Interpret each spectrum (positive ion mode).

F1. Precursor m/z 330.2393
69.0703, 0.03; 69.9031, 0.03; 70.0655, 0.10 "C4H8N+"; 72.0811, 0.57 "C4H10N+"; 86.0966, 1.00 "C5H12N+"; 87.1000, 0.03; 95.0495, 0.04; 99.0442, 0.03; 105.0336, 0.03; 109.0650, 0.04 "C7H9O+";
116.0708, 0.03; 120.0811, 0.03; 136.0760, 0.17 "C8H10NO+"; 137.0791, 0.04; 149.0601, 0.37 "C9H9O2+"; 172.1335, 0.08 "C9H18NO2+"; 173.1288, 0.06 "C8H17N2O2+"; 185.1653, 0.78 "C10H21N2O+"; 186.1689, 0.07; 201.1239, 0.06 "C9H17N2O3+";
213.1602, 0.38 "C11H21N2O2+"; 214.1635, 0.05; 217.1550, 0.05 "C10H21N2O3+"; 231.1707, 0.07 "C11H23N2O3+ (C5H9NO lost)"; 249.1492, 0.03; 254.1186, 0.04; 267.1592, 0.03; 279.1595, 0.03
Assignment: Likely formula C16H31N3O4 ([M+H]+, ion C16H32N3O4+). Confidence 0.96. RT = 2.4 min.
Candidates for C16H31N3O4 [M+H]+, with the chance of each: Leu-Val-Val, CC(C)CC(N)C(=O)NC(C(=O)NC(C(=O)O)C(C)C)C(C)C 0.11 | Ile-Val-Val, CCC(C)C(N)C(=O)NC(C(=O)NC(C(=O)O)C(C)C)C(C)C 0.05 | Val-Ile-Val, CCC(C)C(NC(=O)C(N)C(C)C)C(=O)NC(C(=O)O)C(C)C 0.05 | Val-Leu-Val, CC(C)CC(NC(=O)C(N)C(C)C)C(=O)NC(C(=O)O)C(C)C 0.03 | other 0.76

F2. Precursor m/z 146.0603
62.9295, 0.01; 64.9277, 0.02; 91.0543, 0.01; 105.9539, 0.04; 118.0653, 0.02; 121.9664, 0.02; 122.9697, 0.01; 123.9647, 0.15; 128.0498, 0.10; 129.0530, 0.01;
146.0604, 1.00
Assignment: Tentative composition C9H8NO+. RT = 2.5 min

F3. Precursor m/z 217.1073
69.0702, 0.32 "C5H9+"; 72.0811, 0.09; 79.0545, 0.10 "C6H7+"; 81.0700, 0.11 "C6H9+"; 93.0700, 0.10 "C7H9+"; 95.0856, 0.17 "C7H11+"; 97.0649, 0.30 "C6H9O+"; 99.0443, 0.22 "C5H7O2+"; 107.0857, 0.13 "C8H11+"; 111.0806, 0.08 "C7H11O+";
121.0650, 0.11 "C8H9O+ (C2H8O4 lost)"; 123.0807, 0.26 "C8H11O+ (C2H6O4 lost)"; 125.0600, 0.32 "C7H9O2+ (C3H8O3 lost)"; 137.0966, 0.13 "C9H13O+ (CH4O4 lost)"; 139.0759, 0.08 "C8H11O2+ (C2H6O3 lost)"; 141.0914, 0.12 "C8H13O2+ (C2H4O3 lost)"; 143.0706, 0.60 "C7H11O3+ (C3H6O2 lost)"; 149.0600, 0.09 "C9H9O2+ (CH8O3 lost)"; 153.0913, 0.10 "C9H13O2+ (CH2O2 + H2O lost)"; 155.1068, 0.20 "C9H15O2+ (CH2O3 lost)";
161.0811, 0.16 "C7H13O4+ (C3H4O lost)"; 165.0911, 0.27; 181.0863, 0.19 "C10H13O3+ (2 H2O lost)"; 183.1020, 1.00; 198.1494, 0.12; 199.0968, 0.08 "C10H15O4+ (H2O lost)"; 200.1288, 0.21; 217.1074, 0.33 "C10H17O5+ (precursor)"
Assignment: Ion formula C10H17O5+; adduct and structure open. Confidence 0.98. RT = 2.2 min

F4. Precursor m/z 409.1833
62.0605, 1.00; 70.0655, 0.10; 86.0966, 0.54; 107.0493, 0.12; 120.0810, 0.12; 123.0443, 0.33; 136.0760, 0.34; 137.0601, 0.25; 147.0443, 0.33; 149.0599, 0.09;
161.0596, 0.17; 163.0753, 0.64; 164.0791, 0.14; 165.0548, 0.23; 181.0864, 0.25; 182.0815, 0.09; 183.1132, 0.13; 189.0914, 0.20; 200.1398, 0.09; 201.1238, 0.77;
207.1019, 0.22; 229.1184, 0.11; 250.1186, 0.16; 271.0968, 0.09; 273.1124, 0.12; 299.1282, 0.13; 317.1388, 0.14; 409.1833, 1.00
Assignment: Fragments with one fitting formula: 137.0601 C8H9O2+, 136.0760 C8H10NO+, 123.0443 C7H7O2+, 120.0810 C8H10N+, 107.0493 C7H7O+, 86.0966 C5H12N+, 70.0655 C4H8N+, 62.0605 C2H8NO+. No formula scored well. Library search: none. RT = 2.3 min

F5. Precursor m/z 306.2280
70.0655, 0.12; 95.0493, 0.28 "C6H7O+"; 97.0648, 0.11 "C6H9O+"; 99.0442, 0.16 "C5H7O2+"; 101.0598, 0.25 "C5H9O2+"; 105.0701, 0.10 "C8H9+"; 107.0858, 0.11 "C8H11+"; 109.0650, 0.13 "C7H9O+"; 109.1016, 0.16 "C8H13+"; 116.0709, 0.18;
119.0858, 0.14 "C9H11+"; 123.0807, 0.14 "C8H11O+"; 125.0964, 0.14 "C8H13O+"; 127.1124, 0.14 "C8H15O+"; 139.0391, 0.12 "C7H7O3+"; 143.1072, 0.16 "C8H15O2+"; 149.0964, 0.39 "C10H13O+"; 153.0912, 0.29 "C9H13O2+"; 167.1069, 0.14 "C10H15O2+"; 189.1279, 0.17 "C13H17O+";
207.1383, 1.00 "C13H19O2+ (C2H13NO3 lost)"; 225.1489, 0.60 "C13H21O3+ (C2H11NO2 lost)"; 226.1520, 0.12; 243.1590, 0.60 "C13H23O4+ (C2H9NO lost)"; 253.1075, 0.11; 253.1437, 0.11; 288.1595, 0.15; 289.1414, 0.11
Assignment: Likely formula C15H28O5 ([M+NH4]+, ion C15H32NO5+). Confidence 0.84. RT = 2.4 min

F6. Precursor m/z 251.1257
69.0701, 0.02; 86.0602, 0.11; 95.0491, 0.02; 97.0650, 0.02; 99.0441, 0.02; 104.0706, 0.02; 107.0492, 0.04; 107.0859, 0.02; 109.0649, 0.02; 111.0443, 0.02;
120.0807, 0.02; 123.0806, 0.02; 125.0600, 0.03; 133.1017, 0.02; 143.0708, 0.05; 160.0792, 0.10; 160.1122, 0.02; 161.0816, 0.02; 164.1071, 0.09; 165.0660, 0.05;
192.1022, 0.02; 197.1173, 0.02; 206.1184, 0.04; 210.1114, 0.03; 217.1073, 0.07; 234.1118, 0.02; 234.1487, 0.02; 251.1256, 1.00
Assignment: Fragments with one fitting formula: 160.1122 C11H14N+, 143.0708 C7H11O3+, 125.0600 C7H9O2+, 123.0806 C8H11O+, 120.0807 C8H10N+, 111.0443 C6H7O2+, 109.0649 C7H9O+, 107.0859 C8H11+, 104.0706 C4H10NO2+, 99.0441 C5H7O2+, 97.0650 C6H9O+, 95.0491 C6H7O+, 86.0602 C4H8NO+, 69.0701 C5H9+. No formula scored well. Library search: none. RT = 2.2 min

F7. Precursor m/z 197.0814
55.0184, 0.03; 73.0287, 0.30 "C3H5O2+"; 125.0600, 0.32 "C7H9O2+ (C3H4O2 lost)"; 126.0633, 0.02; 137.0601, 0.02; 149.0600, 0.02; 151.0392, 1.00 "C8H7O3+ (C2H6O lost)"; 151.0756, 0.04; 152.0426, 0.09; 179.0706, 0.34 "C10H11O3+ (H2O lost)";
180.0740, 0.04; 197.0814, 0.12 "C10H13O4+ (precursor)"
Assignment: [M+H]+ of C10H12O4; best candidate, uncertain: beta-Hydroxypropiovanillone, COc1cc(C(=O)CCO)ccc1O. Likely class: Organooxygen compounds. Confidence 0.57. RT = 2.2 min.
Candidates for C10H12O4 [M+H]+, with the chance of each: beta-Hydroxypropiovanillone, COc1cc(C(=O)CCO)ccc1O 0.57 | 3-hydroxy-1-(3-hydroxy-4-methoxyphenyl)propan-1-one, COc1ccc(C(=O)CCO)cc1O 0.03 | other 0.40

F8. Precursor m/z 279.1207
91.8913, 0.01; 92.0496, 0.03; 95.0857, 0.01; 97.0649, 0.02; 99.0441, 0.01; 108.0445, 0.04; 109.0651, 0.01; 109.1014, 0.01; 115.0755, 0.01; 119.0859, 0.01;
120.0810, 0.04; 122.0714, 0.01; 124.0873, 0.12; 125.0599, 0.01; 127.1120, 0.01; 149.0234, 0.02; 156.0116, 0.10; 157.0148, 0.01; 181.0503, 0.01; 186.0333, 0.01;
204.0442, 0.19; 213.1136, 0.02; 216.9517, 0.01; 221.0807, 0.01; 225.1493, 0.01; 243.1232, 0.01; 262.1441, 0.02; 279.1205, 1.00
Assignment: Fragments with one fitting formula: 127.1120 C8H15O+, 125.0599 C7H9O2+, 124.0873 C6H10N3+, 120.0810 C8H10N+, 115.0755 C6H11O2+, 109.1014 C8H13+, 109.0651 C7H9O+, 108.0445 C6H6NO+, 99.0441 C5H7O2+, 97.0649 C6H9O+, 92.0496 C6H6N+. No formula scored well. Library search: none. RT = 2.4 min

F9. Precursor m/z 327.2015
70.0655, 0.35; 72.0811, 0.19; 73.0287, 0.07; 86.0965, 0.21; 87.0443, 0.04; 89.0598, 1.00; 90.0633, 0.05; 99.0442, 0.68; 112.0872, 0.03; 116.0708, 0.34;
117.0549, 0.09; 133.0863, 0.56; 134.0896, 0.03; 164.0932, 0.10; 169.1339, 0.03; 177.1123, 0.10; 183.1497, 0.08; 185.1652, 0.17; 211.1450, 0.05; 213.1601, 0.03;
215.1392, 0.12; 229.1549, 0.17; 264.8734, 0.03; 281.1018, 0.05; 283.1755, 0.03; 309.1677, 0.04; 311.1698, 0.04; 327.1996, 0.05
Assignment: Fragments with one fitting formula: 164.0932 C7H10N5+, 133.0863 C6H13O3+, 117.0549 C5H9O3+, 116.0708 C5H10NO2+, 99.0442 C5H7O2+, 89.0598 C4H9O2+, 86.0965 C5H12N+, 73.0287 C3H5O2+, 72.0811 C4H10N+, 70.0655 C4H8N+. No formula scored well. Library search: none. RT = 2.3 min

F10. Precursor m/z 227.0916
55.0184, 0.05 "C3H3O+"; 73.0287, 0.45 "C3H5O2+"; 95.0492, 0.05 "C6H7O+"; 123.0443, 0.12 "C7H7O2+"; 140.0472, 0.47 "C7H8O3+•"; 141.0505, 0.04; 155.0705, 1.00 "C8H11O3+ (*c1cc(OC)c(O)c(OC)c1)"; 156.0737, 0.10; 167.0706, 0.04; 181.0499, 0.93 "C9H9O4+ (C2H6O lost)";
181.0860, 0.04; 182.0533, 0.09; 209.0812, 0.27 "C11H13O4+ (H2O lost)"; 210.0845, 0.04; 227.0916, 0.24 "C11H15O5+ (precursor)"
Assignment: Likely COc1cc(C(=O)CCO)cc(OC)c1O (C11H14O5, [M+H]+). Likely class: Organooxygen compounds. Confidence 0.73. RT = 2.4 min.
Candidates for C11H14O5 [M+H]+, with the chance of each: COc1cc(C(=O)CCO)cc(OC)c1O 0.73 | other 0.27

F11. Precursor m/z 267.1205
51.0381, 0.01; 58.0657, 0.01; 63.9811, 0.01; 71.0497, 0.01 "C4H7O+"; 84.1043, 0.01; 87.0441, 0.01 "C4H7O2+"; 89.0599, 0.02 "C4H9O2+"; 95.0492, 0.01 "C6H7O+"; 95.0857, 0.01 "C7H11+"; 96.0444, 0.01;
97.0649, 0.02 "C6H9O+"; 99.0442, 0.03 "C5H7O2+"; 101.0599, 0.02 "C5H9O2+"; 105.0773, 0.01; 107.0856, 0.01 "C8H11+"; 109.0650, 0.02 "C7H9O+"; 111.0804, 0.01 "C7H11O+"; 112.0873, 0.01; 119.0861, 0.01 "C9H11+"; 123.0807, 0.03 "C8H11O+";
149.0965, 0.01 "C10H13O+"; 151.1122, 0.01 "C10H15O+"; 206.0229, 0.01; 209.0804, 0.01; 214.8388, 0.01; 221.0919, 0.01; 233.1178, 0.01; 267.1205, 1.00 "C12H20NaO5+ (precursor)"
Assignment: Likely formula C12H20O5 ([M+Na]+, ion C12H20NaO5+). This scan alone may not settle the call. Confidence 0.75. RT = 2.3 min

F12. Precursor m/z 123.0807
55.0184, 0.02 "C3H3O+ (C5H8 lost)"; 55.0547, 0.03 "C4H7+ (C4H4O lost)"; 56.9653, 0.02; 64.9277, 0.08; 67.0546, 0.20 "C5H7+ (C3H4O lost)"; 70.0128, 0.03; 79.0181, 0.04 "C5H3O+ (C3H8 lost)"; 79.0545, 0.41 "C6H7+ (C2H4O lost)"; 80.0498, 0.08; 81.0337, 0.02 "C5H5O+ (C3H6 lost)";
81.0701, 0.18 "C6H9+ (C2H2O lost)"; 82.0734, 0.02; 83.0606, 0.03; 93.0700, 0.05 "C7H9+ (CH2O lost)"; 95.0493, 0.05 "C6H7O+ (C2H4 lost)"; 95.0605, 0.02; 95.0856, 0.33 "C7H11+ (CO lost)"; 96.0445, 0.17; 96.0806, 0.02; 96.0889, 0.02;
97.0077, 0.02; 100.0246, 0.03; 105.0701, 0.15 "C8H9+ (H2O lost)"; 105.9540, 0.02; 107.0606, 0.03; 111.0557, 0.02; 112.0396, 0.06; 123.0807, 1.00 "C8H11O+ (precursor)"
Assignment: Likely formula C8H10O ([M+H]+, ion C8H11O+). Confidence 0.83. RT = 2.5 min

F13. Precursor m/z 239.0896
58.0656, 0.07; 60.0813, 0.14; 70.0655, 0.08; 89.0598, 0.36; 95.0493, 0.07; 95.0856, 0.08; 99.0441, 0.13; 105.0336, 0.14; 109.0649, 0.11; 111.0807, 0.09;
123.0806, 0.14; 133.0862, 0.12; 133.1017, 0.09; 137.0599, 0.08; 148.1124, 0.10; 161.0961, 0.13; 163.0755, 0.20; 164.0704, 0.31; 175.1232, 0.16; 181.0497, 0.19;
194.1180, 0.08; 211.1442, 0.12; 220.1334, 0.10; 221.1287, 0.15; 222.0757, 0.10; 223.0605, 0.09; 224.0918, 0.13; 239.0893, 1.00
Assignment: Fragments with one fitting formula: 133.0862 C6H13O3+, 123.0806 C8H11O+, 111.0807 C7H11O+, 109.0649 C7H9O+, 99.0441 C5H7O2+, 95.0856 C7H11+, 95.0493 C6H7O+, 89.0598 C4H9O2+, 70.0655 C4H8N+, 60.0813 C3H10N+, 58.0656 C3H8N+. No formula scored well. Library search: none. RT = 2.4 min

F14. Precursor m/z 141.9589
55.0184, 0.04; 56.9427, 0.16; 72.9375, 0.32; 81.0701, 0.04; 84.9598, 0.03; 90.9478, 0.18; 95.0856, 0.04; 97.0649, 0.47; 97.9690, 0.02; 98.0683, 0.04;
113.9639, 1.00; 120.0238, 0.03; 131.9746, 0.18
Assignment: Probably not a sample metabolite as such: iron adduct ion, FeC3H4NO2+. Confidence 0.97. RT = 2.2 min

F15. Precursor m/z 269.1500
69.0702, 0.08 "C5H9+"; 81.0701, 0.14 "C6H9+"; 93.0699, 0.11 "C7H9+"; 95.0493, 0.17 "C6H7O+"; 95.0856, 0.12 "C7H11+"; 99.0442, 0.09 "C5H7O2+"; 107.0857, 0.13 "C8H11+"; 109.0651, 0.09 "C7H9O+"; 109.1014, 0.12 "C8H13+"; 111.0806, 0.09 "C7H11O+";
119.0857, 0.10 "C9H11+"; 123.0806, 0.11 "C8H11O+"; 133.1016, 0.12 "C10H13+"; 135.0808, 0.12 "C9H11O+"; 147.1171, 0.08 "C11H15+"; 153.0910, 0.09 "C9H13O2+"; 164.0708, 1.00 "C9H10NO2+"; 165.0739, 0.14; 173.1327, 0.09; 179.1071, 0.13 "C11H15O2+ (C2H6N2O2 lost)";
191.1435, 0.12; 205.1590, 0.08; 206.0815, 0.10 "C11H12NO3+ (C2H9NO lost)"; 215.1434, 0.11; 224.0917, 0.23 "C11H14NO4+ (C2H7N lost)"; 233.1538, 0.21; 251.1644, 0.14; 253.1546, 0.10
Assignment: Likely formula C13H17NO4 ([M+NH4]+, ion C13H21N2O4+). This scan alone may not settle the call. Confidence 0.84. RT = 2.4 min

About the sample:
Source: Homo sapiens
Acquired on: Q Exactive
Study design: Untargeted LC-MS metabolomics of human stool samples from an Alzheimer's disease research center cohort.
Material: stool
Title: U19 Stanford ADRC Samples
Keywords: metabolomics, stool samples
